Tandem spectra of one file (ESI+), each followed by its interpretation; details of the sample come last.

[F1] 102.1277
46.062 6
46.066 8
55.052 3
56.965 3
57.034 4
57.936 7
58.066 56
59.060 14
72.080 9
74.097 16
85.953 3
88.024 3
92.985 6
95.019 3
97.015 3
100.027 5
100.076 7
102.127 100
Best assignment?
Ion C6H16N+, likely [M+H]+ of C6H15N; structure open. Class: Organonitrogen compounds. This scan alone may not settle the call. Retention 10.2 min.
Candidates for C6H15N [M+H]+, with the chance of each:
- Triethylamine, CCN(CC)CC (32%)
- hexylamine, CCCCCCN (30%)
- N,N-dimethylbutylamine, CCCCN(C)C (3%)
- other (35%)
Annotated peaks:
- 46.066: C2H8N+ loss of C4H8
- 58.066: C3H8N+ loss of C3H8
- 72.080: C4H10N+ loss of C2H6
- 74.097: C4H12N+ loss of C2H4
- 102.127: C6H16N+ precursor

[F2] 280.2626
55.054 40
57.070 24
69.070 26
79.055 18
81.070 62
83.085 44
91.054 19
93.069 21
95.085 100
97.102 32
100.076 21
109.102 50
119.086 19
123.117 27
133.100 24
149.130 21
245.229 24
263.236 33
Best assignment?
A weak lead: FA 18:2 amide, C18H33NO, [M+H]+. Retention 10.3 min.
Annotated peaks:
- 55.054: C4H7+
- 57.070: C4H9+
- 69.070: C5H9+
- 79.055: C6H7+
- 81.070: C6H9+
- 83.085: C6H11+
- 91.054: C7H7+
- 93.069: C7H9+
- 95.085: C7H11+
- 97.102: C7H13+
- 100.076: C5H10NO+
- 109.102: C8H13+
- 119.086: C9H11+
- 123.117: C9H15+
- 263.236: C18H31O+ loss of NH3

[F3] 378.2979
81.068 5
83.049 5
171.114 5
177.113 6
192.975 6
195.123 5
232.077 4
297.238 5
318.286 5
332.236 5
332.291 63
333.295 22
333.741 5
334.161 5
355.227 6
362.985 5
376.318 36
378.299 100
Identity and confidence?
Ion formula C23H40NO3+; adduct and structure open. This scan alone may not settle the call. Retention 10.7 min.

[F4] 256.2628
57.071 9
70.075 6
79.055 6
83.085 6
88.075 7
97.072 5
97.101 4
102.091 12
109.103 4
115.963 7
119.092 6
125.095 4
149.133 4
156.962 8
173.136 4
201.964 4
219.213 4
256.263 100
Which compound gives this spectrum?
Ion C16H34NO+, likely [M+H]+ of C16H33NO; structure open. Retention 10.5 min.

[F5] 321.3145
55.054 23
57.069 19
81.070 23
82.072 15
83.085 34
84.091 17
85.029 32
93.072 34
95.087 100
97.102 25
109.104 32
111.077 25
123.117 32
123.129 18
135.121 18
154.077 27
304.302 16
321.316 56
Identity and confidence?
Ion formula C22H41O+; adduct and structure open. Retention 11.5 min.

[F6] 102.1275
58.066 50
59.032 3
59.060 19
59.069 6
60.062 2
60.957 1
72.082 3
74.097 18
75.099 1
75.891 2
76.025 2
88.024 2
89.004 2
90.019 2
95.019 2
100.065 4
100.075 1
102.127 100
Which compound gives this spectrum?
Tentatively Triethylamine, CCN(CC)CC (C6H15N, [M+H]+). Class: Organonitrogen compounds. This scan alone may not settle the call. Retention 10.8 min.
Candidates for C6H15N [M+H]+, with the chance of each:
- Triethylamine, CCN(CC)CC (63%)
- other (37%)
Annotated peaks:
- 58.066: C3H8N+ loss of C3H8
- 72.082: C4H10N+ loss of C2H6
- 74.097: C4H12N+ loss of C2H4
- 102.127: C6H16N+ precursor

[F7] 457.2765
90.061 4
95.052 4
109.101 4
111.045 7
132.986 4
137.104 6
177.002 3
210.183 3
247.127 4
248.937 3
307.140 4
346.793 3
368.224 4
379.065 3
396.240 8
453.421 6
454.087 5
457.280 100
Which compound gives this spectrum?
Ion formula probably C22H42NaO8+. Retention 11.1 min.

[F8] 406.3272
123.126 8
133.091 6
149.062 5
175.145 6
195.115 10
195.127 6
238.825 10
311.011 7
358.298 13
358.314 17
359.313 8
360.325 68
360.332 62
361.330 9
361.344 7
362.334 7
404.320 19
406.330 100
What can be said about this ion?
Ion formula C23H45NNaO3+; adduct and structure open. This ion alone may not settle the call. Retention 10.8 min.

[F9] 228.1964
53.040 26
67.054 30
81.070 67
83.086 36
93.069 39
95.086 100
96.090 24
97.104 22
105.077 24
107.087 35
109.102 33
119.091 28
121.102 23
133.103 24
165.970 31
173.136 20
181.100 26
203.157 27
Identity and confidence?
Ion formula probably C13H26NO2+. Retention 10.9 min.

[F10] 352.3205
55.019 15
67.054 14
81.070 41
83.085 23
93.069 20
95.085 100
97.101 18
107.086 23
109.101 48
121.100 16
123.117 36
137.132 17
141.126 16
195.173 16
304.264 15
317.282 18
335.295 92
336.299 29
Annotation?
A weak lead: FA 22:3, C22H38O2, [M+NH4]+. Retention 10.5 min.
Annotated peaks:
- 67.054: C5H7+
- 81.070: C6H9+
- 83.085: C6H11+
- 93.069: C7H9+
- 95.085: C7H11+
- 97.101: C7H13+
- 107.086: C8H11+
- 109.101: C8H13+
- 121.100: C9H13+
- 123.117: C9H15+
- 137.132: C10H17+
- 141.126: C9H17O+
- 195.173: C13H23O+
- 304.264: C20H34NO+ loss of C2H8O
- 335.295: C22H39O2+ loss of NH3

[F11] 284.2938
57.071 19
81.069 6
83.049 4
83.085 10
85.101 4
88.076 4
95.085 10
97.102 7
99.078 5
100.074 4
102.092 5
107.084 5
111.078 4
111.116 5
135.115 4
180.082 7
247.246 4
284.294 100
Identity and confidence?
Ion formula C18H38NO+; adduct and structure open. Retention 10.9 min.

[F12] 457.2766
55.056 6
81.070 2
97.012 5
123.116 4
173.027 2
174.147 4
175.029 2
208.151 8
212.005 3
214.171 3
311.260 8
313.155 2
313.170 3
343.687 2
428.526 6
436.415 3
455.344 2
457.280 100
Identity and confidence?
By mass alone: 123.116 C9H15+, 81.070 C6H9+. Retention 11.5 min.

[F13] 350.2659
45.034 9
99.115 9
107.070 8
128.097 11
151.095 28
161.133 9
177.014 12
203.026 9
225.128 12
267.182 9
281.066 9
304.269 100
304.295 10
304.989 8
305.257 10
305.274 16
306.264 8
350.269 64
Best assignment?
Ion formula C19H37NNaO3+; adduct and structure open. This ion alone may not settle the call. Much of the strong signal is not assigned to this ion. Retention 10.2 min.

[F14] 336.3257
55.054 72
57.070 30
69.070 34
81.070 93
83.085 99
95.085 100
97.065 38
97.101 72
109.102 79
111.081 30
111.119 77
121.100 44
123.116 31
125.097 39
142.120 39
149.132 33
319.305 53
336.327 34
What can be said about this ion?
Ion formula C22H42NO+; adduct and structure open. Retention 11.2 min.
Annotated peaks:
- 55.054: C4H7+
- 57.070: C4H9+
- 69.070: C5H9+
- 81.070: C6H9+
- 83.085: C6H11+
- 95.085: C7H11+
- 97.065: C6H9O+
- 97.101: C7H13+
- 111.081: C7H11O+
- 121.100: C9H13+
- 123.116: C9H15+
- 125.097: C8H13O+
- 149.132: C11H17+
- 336.327: C22H42NO+ precursor

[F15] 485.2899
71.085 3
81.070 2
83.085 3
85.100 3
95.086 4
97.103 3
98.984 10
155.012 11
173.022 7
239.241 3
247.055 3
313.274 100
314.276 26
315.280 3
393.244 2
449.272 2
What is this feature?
A weak lead: LPG 16:0, C22H45O9P, [M+H]+. Retention 10.9 min.
Annotated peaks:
- 98.984: H4O4P+
- 313.274: C19H37O3+

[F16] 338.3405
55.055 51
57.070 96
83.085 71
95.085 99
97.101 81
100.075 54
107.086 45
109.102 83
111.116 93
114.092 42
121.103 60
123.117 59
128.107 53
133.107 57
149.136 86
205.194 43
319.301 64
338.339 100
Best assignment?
By mass alone: 123.117 C9H15+, 114.092 C6H12NO+, 109.102 C8H13+, 107.086 C8H11+, 97.101 C7H13+, 95.085 C7H11+, 83.085 C6H11+, 57.070 C4H9+. Retention 11.2 min.

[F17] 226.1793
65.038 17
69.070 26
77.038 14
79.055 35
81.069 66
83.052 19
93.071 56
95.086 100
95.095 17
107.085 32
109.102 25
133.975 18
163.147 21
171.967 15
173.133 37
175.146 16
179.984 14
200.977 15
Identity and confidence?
Ion formula probably C13H24NO2+. Retention 11.0 min.
Annotated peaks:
- 65.038: C5H5+
- 69.070: C5H9+
- 77.038: C6H5+
- 79.055: C6H7+
- 81.069: C6H9+
- 93.071: C7H9+
- 95.086: C7H11+
- 107.085: C8H11+
- 173.133: C13H17+ loss of 2 H2O + NH3

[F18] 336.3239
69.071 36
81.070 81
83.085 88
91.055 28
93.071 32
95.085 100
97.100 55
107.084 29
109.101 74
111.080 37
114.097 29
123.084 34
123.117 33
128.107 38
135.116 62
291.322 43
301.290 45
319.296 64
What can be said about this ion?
Ion formula probably C22H42NO+. This scan alone may not settle the call. Retention 10.2 min.

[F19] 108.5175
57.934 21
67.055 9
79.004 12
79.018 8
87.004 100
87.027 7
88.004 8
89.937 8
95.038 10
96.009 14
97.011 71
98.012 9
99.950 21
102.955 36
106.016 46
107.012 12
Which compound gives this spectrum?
Unknown. Retention 10.7 min.

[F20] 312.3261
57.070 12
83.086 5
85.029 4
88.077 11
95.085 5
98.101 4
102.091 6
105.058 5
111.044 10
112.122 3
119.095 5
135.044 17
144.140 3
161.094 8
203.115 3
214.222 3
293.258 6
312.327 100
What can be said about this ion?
Ion formula C20H42NO+; adduct and structure open. This scan alone may not settle the call. Retention 11.4 min.

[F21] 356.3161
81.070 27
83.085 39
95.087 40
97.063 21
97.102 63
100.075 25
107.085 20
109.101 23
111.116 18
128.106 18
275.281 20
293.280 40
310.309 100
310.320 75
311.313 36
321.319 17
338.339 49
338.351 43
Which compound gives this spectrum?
Ion formula C21H42NO3+; adduct and structure open. This scan alone may not settle the call. Retention 10.6 min.

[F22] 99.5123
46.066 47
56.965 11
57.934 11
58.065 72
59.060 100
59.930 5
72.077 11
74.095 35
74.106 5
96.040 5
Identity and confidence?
Not annotated. Retention 11.1 min.

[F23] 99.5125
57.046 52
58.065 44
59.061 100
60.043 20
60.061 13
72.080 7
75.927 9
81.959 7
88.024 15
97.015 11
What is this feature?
No confident match or formula. Retention 10.7 min.

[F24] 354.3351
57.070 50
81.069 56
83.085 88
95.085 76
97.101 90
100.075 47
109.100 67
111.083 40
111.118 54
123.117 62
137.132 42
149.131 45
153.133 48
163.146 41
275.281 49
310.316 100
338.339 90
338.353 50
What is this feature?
Ion formula probably C22H44NO2+. Retention 10.7 min.

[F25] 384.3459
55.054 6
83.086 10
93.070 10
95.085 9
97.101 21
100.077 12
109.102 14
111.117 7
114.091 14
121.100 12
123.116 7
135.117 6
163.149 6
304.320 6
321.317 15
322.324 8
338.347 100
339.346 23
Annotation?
Ion C23H46NO3+, likely [M+H]+ of C23H45NO3; structure open. Much of the strong signal is not assigned to this ion. Retention 11.6 min.

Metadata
Organism: Dictyotales
Instrument: UHPLC-ESI-MS qTof
Preparation in this study: Algal samples extracted, analysed by UHPLC-ESI-qTOF MS/MS.
Data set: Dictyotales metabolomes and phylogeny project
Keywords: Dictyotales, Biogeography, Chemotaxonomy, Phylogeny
